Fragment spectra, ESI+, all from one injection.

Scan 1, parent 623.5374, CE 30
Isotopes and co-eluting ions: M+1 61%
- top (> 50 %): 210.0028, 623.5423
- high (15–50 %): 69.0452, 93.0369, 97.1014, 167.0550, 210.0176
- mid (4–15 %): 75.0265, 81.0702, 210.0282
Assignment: Fragments with one fitting formula: 97.1014 C7H13+, 81.0702 C6H9+, 69.0452 C3H5N2+. It comes off at 1393 s.

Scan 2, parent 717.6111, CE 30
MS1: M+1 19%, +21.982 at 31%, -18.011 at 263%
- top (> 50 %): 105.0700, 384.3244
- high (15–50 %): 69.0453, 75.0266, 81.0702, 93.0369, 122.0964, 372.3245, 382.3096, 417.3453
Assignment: Fragments with one fitting formula: 122.0964 C8H12N+, 105.0700 C8H9+, 81.0702 C6H9+, 69.0453 C3H5N2+. It comes off at 1388 s.

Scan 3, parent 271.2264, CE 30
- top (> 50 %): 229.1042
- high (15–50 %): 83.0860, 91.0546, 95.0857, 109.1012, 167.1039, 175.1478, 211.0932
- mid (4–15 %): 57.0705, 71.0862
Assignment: Fragments with one fitting formula: 109.1012 C8H13+, 95.0857 C7H11+, 83.0860 C6H11+. The spectrum may be mixed. It comes off at 1389 s.

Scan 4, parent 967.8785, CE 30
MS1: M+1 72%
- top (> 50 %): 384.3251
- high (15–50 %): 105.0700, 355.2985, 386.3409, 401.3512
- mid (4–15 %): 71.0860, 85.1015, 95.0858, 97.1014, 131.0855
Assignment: Fragments with one fitting formula: 131.0855 C10H11+, 105.0700 C8H9+, 97.1014 C7H13+, 95.0858 C7H11+, 85.1015 C6H13+, 71.0860 C5H11+. It comes off at 1393 s.

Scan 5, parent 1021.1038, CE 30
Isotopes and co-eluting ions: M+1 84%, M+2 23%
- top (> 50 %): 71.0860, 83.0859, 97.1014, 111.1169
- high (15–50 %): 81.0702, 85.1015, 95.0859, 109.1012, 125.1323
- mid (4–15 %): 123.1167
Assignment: Fragments with one fitting formula: 125.1323 C9H17+, 123.1167 C9H15+, 111.1169 C8H15+, 109.1012 C8H13+, 97.1014 C7H13+, 95.0859 C7H11+, 85.1015 C6H13+, 83.0859 C6H11+, 81.0702 C6H9+, 71.0860 C5H11+. It comes off at 1390 s.

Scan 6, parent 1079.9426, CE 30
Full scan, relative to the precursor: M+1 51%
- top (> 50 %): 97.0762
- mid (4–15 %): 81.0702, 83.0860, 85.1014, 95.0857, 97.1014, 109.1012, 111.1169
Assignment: Fragments with one fitting formula: 97.1014 C7H13+, 97.0762 C5H9N2+, 83.0860 C6H11+, 81.0702 C6H9+. It comes off at 1390 s.

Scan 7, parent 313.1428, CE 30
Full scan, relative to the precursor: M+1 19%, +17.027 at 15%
- top (> 50 %): 91.0545 [C7H7+]
- high (15–50 %): 149.0230 [C8H5O3+]
- mid (4–15 %): 105.1315, 197.1372, 212.2715, 235.8784, 239.2104, 254.0800, 269.0812 [C16H13O4+], 275.8353
Assignment: [M+H]+ of C19H20O4; probably Benzyl butyl phthalate, CCCCOC(=O)c1ccccc1C(=O)OCc1ccccc1 or a near isomer. It comes off at 1394 s.
Structure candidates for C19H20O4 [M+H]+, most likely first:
Benzyl butyl phthalate, CCCCOC(=O)c1ccccc1C(=O)OCc1ccccc1 0.87
other 0.13

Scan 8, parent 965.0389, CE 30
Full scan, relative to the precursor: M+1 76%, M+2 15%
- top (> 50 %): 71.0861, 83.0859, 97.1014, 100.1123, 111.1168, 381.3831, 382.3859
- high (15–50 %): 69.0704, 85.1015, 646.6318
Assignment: Fragments with one fitting formula: 111.1168 C8H15+, 100.1123 C6H14N+, 97.1014 C7H13+, 85.1015 C6H13+, 83.0859 C6H11+, 71.0861 C5H11+, 69.0704 C5H9+. It comes off at 1390 s.

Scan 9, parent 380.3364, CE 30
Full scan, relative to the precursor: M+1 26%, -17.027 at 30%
- top (> 50 %): 89.0600, 133.0858
- high (15–50 %): 57.0705 [C4H9+], 195.1224 [C8H19O5+]
- mid (4–15 %): 85.1016 [C6H13+], 87.0777, 244.2682, 256.7369, 363.2543
Assignment: [M+NH4]+ of C20H42O5; a weak lead is 3,6,9,12-Tetraoxatetracosan-1-ol, CCCCCCCCCCCCOCCOCCOCCOCCO or something close to it. It comes off at 1389 s.
Structure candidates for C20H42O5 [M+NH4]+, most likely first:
3,6,9,12-Tetraoxatetracosan-1-ol, CCCCCCCCCCCCOCCOCCOCCOCCO 0.51
2-[2-[2-[2-(5-methylundecoxy)ethoxy]ethoxy]ethoxy]ethanol, CCCCCCC(C)CCCCOCCOCCOCCOCCO 0.05
other 0.44

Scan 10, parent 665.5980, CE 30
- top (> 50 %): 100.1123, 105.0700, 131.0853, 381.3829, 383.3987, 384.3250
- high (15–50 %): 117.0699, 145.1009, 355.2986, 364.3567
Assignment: Fragments with one fitting formula: 145.1009 C11H13+, 131.0853 C10H11+, 117.0699 C9H9+, 105.0700 C8H9+, 100.1123 C6H14N+. The spectrum may be mixed. It comes off at 1393 s.

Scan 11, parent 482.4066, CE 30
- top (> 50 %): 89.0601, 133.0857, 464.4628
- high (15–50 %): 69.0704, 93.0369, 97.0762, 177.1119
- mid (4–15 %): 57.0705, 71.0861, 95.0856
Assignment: Fragments with one fitting formula: 133.0857 C6H13O3+, 97.0762 C5H9N2+, 95.0856 C7H11+, 89.0601 C4H9O2+, 71.0861 C5H11+, 69.0704 C5H9+. Commonly read as 133.0857 (polyethylene glycol unit), 89.0601 (polyethylene glycol unit), though other structures fit. The spectrum may be mixed. It comes off at 1392 s.

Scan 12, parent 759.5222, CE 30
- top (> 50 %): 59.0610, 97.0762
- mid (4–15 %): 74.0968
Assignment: Fragments with one fitting formula: 97.0762 C5H9N2+, 74.0968 C4H12N+. The spectrum may be mixed. It comes off at 1394 s.

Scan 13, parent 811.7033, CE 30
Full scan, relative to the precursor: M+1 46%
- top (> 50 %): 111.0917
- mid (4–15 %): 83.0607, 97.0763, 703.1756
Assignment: Fragments with one fitting formula: 111.0917 C6H11N2+, 83.0607 C4H7N2+. It comes off at 1390 s.

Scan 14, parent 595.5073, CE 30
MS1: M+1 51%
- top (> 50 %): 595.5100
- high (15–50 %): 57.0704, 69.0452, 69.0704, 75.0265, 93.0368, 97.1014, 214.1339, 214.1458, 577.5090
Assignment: Fragments with one fitting formula: 97.1014 C7H13+, 69.0704 C5H9+, 69.0452 C3H5N2+, 57.0704 C4H9+. It comes off at 1394 s.

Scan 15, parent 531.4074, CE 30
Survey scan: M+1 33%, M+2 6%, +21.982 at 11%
- top (> 50 %): 105.0006 [C3H5O2S+]
- high (15–50 %): 57.0704 [C4H9+], 71.0860 [C5H11+], 73.0289 [C3H5O2+], 85.1016 [C6H13+]
- mid (4–15 %): 69.0703 [C5H9+], 81.0702 [C6H9+], 83.0859 [C6H11+], 97.1013 [C7H13+], 111.1166 [C8H15+]
Assignment: [M+H]+ of C30H58O5S; probably CCCCCCCCCCCCOC(=O)CCSCCC(=O)OCCCCCCC(O)CCCCC or a near isomer. It comes off at 1395 s.
Structure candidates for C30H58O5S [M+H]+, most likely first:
Didodecyl 3,3'-sulphinylbispropionate, CCCCCCCCCCCCOC(=O)CC[S+]([O-])CCC(=O)OCCCCCCCCCCCC 0.30
CCCCCCCCCCCCOC(=O)CCSCCC(=O)OCCCCCCC(O)CCCCC 0.05
CCCCCCCCCCCCOC(=O)CCSCC(O)C(=O)OCCCCCCCCCCCC 0.04
CC(C)CCCCCCCCCOC(=O)CC[S+]([O-])CCC(=O)OCCCCCCCCCC(C)C (in silico) 0.03
CCCCCCCCCCCCOC(=O)CCSCCC(=O)OCCCCCCCCCCCCO (in silico) 0.03
other 0.55

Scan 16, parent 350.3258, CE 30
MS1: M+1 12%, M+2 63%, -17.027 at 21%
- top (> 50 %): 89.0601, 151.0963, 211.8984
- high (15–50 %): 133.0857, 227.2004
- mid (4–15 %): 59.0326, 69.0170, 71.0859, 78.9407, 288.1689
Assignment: Ion formula probably C19H44NO4+. Much of the strong signal is not assigned to this ion. It comes off at 1393 s.

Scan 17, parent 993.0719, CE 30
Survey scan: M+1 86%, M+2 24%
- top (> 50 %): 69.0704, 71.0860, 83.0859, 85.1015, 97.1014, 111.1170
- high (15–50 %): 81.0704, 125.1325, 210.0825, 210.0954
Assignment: Fragments with one fitting formula: 125.1325 C9H17+, 111.1170 C8H15+, 97.1014 C7H13+, 85.1015 C6H13+, 83.0859 C6H11+, 81.0704 C6H9+, 71.0860 C5H11+, 69.0704 C5H9+. It comes off at 1394 s.

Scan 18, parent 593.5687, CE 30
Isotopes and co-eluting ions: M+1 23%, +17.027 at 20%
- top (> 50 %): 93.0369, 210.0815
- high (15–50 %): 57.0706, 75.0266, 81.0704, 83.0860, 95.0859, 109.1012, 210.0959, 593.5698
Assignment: Fragments with one fitting formula: 109.1012 C8H13+, 95.0859 C7H11+, 83.0860 C6H11+, 81.0704 C6H9+. It comes off at 1394 s.

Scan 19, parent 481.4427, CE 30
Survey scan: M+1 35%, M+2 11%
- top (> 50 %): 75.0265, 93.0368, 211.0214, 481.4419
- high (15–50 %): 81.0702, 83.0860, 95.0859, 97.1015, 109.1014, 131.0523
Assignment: Formula candidates: C31H61OS+, score 0.45. Fragments with one fitting formula: 109.1014 C8H13+, 97.1015 C7H13+, 95.0859 C7H11+, 83.0860 C6H11+, 81.0702 C6H9+. It comes off at 1391 s.

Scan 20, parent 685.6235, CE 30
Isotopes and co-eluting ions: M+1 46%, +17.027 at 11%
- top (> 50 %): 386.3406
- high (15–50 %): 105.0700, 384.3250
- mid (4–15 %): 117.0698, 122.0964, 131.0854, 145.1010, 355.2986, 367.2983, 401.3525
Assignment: Ion formula probably C44H81N2O3+. It comes off at 1389 s.

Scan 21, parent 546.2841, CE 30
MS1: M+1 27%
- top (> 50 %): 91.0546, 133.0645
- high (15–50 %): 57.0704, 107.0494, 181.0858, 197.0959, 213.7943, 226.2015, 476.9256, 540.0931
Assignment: Formula candidates: C33H40NO6+, score 0.71. Under C33H40NO6+: assigned ions: 197.0959 C14H13O+, 181.0858 C10H13O3+, 133.0645 C9H9O+, 107.0494 C7H7O+, 91.0546 C7H7+, 57.0704 C4H9+. It comes off at 1389 s.

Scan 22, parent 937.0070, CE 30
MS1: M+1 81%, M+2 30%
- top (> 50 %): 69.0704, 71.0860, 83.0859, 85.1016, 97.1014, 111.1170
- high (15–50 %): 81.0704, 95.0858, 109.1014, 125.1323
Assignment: Fragments with one fitting formula: 125.1323 C9H17+, 111.1170 C8H15+, 109.1014 C8H13+, 97.1014 C7H13+, 95.0858 C7H11+, 85.1016 C6H13+, 83.0859 C6H11+, 81.0704 C6H9+, 71.0860 C5H11+, 69.0704 C5H9+. It comes off at 1390 s.

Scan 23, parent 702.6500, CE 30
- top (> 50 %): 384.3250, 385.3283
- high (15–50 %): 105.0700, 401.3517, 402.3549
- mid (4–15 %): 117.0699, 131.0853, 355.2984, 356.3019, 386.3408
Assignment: Fragments with one fitting formula: 131.0853 C10H11+, 117.0699 C9H9+, 105.0700 C8H9+. The spectrum may be mixed. It comes off at 1394 s.

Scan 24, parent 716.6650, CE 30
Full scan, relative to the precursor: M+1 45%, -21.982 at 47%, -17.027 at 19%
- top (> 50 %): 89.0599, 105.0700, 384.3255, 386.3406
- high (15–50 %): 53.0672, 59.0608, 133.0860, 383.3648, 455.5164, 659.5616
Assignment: Fragments with one fitting formula: 133.0860 C6H13O3+, 105.0700 C8H9+, 89.0599 C4H9O2+, 59.0608 C2H7N2+. Commonly read as 133.0860 (polyethylene glycol unit), 89.0599 (polyethylene glycol unit), though other structures fit. It comes off at 1390 s.

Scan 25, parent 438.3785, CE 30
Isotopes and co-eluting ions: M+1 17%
- top (> 50 %): 89.0601, 133.0858
- high (15–50 %): 239.1485 [C10H23O6+]
- mid (4–15 %): 71.0861 [C5H11+], 91.0546 [C7H7+], 133.0645 [C9H9O+], 151.0959 [C6H15O4+], 177.1121, 195.1226 [C8H19O5+], 265.0067
Assignment: C23H52NO6+; most likely C23H48O6 as [M+NH4]+. No structure assigned. It comes off at 1392 s.
Structure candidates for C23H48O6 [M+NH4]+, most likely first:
2-[2-[2-[2-(2-tridecoxyethoxy)ethoxy]ethoxy]ethoxy]ethanol, CCCCCCCCCCCCCOCCOCCOCCOCCOCCO 0.13
CCCCCCCCCCCC(C)OCCOCCOCCOCCOCCO (in silico) 0.08
CCCCCCCC(CCCCC)OCCOCCOCCOCCOCCO 0.03
other 0.76

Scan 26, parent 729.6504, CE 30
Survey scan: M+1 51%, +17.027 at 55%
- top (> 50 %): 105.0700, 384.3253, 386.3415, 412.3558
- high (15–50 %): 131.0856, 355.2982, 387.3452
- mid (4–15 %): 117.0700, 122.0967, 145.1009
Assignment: Formula candidates: C46H85N2O4+, score 0.37. Fragments with one fitting formula: 145.1009 C11H13+, 131.0856 C10H11+, 122.0967 C8H12N+, 117.0700 C9H9+, 105.0700 C8H9+. It comes off at 1392 s.

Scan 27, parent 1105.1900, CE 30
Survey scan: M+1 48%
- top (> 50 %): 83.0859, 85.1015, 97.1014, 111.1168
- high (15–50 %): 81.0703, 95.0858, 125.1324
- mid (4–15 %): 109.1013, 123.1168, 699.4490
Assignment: Fragments with one fitting formula: 125.1324 C9H17+, 123.1168 C9H15+, 111.1168 C8H15+, 109.1013 C8H13+, 97.1014 C7H13+, 95.0858 C7H11+, 85.1015 C6H13+, 83.0859 C6H11+, 81.0703 C6H9+. It comes off at 1390 s.

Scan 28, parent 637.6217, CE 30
- top (> 50 %): 100.1124 [C6H14N+], 355.3670, 381.3837 [C24H49N2O+]
- high (15–50 %): 57.0704 [C4H9+], 67.0548 [C5H7+], 83.0859 [C6H11+], 95.0857 [C7H11+], 97.1013 [C7H13+]
- mid (4–15 %): 69.0453 [C3H5N2+], 81.0702 [C6H9+]
Assignment: C40H81N2O3+; most likely C40H80N2O3 as [M+H]+. No structure assigned. Likely class: Fatty Acyls. The spectrum may be mixed. It comes off at 1392 s.

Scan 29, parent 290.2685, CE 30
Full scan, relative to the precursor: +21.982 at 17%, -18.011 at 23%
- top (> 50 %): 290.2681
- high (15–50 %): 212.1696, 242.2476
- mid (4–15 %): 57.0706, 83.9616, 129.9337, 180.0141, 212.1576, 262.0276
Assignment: Ion formula probably C16H36NO3+. It comes off at 1389 s.

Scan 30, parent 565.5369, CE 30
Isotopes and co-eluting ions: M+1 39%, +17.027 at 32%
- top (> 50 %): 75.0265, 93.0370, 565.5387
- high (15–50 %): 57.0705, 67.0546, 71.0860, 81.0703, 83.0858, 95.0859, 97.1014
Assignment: Formula candidates: C37H73OS+, score 0.29. Fragments with one fitting formula: 97.1014 C7H13+, 95.0859 C7H11+, 83.0858 C6H11+, 81.0703 C6H9+, 71.0860 C5H11+, 67.0546 C5H7+. It comes off at 1393 s.

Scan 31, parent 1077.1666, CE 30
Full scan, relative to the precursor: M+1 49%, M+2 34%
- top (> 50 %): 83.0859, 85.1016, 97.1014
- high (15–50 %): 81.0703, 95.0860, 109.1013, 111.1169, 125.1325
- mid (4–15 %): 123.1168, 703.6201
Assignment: Fragments with one fitting formula: 125.1325 C9H17+, 123.1168 C9H15+, 111.1169 C8H15+, 109.1013 C8H13+, 97.1014 C7H13+, 95.0860 C7H11+, 85.1016 C6H13+, 83.0859 C6H11+, 81.0703 C6H9+. It comes off at 1391 s.

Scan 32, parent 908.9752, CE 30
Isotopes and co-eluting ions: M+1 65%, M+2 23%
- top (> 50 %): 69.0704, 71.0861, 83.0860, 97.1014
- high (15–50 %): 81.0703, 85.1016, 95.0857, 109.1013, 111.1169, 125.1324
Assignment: Fragments with one fitting formula: 125.1324 C9H17+, 111.1169 C8H15+, 109.1013 C8H13+, 97.1014 C7H13+, 95.0857 C7H11+, 85.1016 C6H13+, 83.0860 C6H11+, 81.0703 C6H9+, 71.0861 C5H11+, 69.0704 C5H9+. It comes off at 1391 s.

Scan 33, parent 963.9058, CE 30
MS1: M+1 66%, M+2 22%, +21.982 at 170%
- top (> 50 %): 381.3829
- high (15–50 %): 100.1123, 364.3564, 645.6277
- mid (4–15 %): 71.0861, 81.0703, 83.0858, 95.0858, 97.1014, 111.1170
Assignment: Fragments with one fitting formula: 100.1123 C6H14N+, 97.1014 C7H13+, 95.0858 C7H11+, 83.0858 C6H11+, 81.0703 C6H9+. It comes off at 1394 s.

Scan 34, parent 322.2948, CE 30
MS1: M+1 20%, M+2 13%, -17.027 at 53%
- top (> 50 %): 89.0600
- high (15–50 %): 71.0860 [C5H11+], 85.1016 [C6H13+], 133.0861, 151.0963 [C6H15O4+], 213.0271, 213.0403, 299.0616
- mid (4–15 %): 148.1708, 258.9392
Assignment: [M+NH4]+ of C17H36O4; a weak lead is 2-[2-(2-undecoxyethoxy)ethoxy]ethanol, CCCCCCCCCCCOCCOCCOCCO or something close to it. Likely class: Organooxygen compounds. This scan alone may not settle the call. It comes off at 1389 s.
Structure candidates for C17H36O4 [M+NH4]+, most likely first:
2-[2-(2-undecoxyethoxy)ethoxy]ethanol, CCCCCCCCCCCOCCOCCOCCO 0.67
other 0.33

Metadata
MS platform: Thermo Q Exactive HF-X Orbitrap
Sample metadata: run type: pooled QC; method: reversed phase C30, polarity switching; chromatography: Reversed phase; Thermo Accucore C30 (150 x 2.1 mm, 2.6 µm); sec fraction: QC Pool; material: Blood (plasma); sample source: Plasma VLDL Fraction
Title: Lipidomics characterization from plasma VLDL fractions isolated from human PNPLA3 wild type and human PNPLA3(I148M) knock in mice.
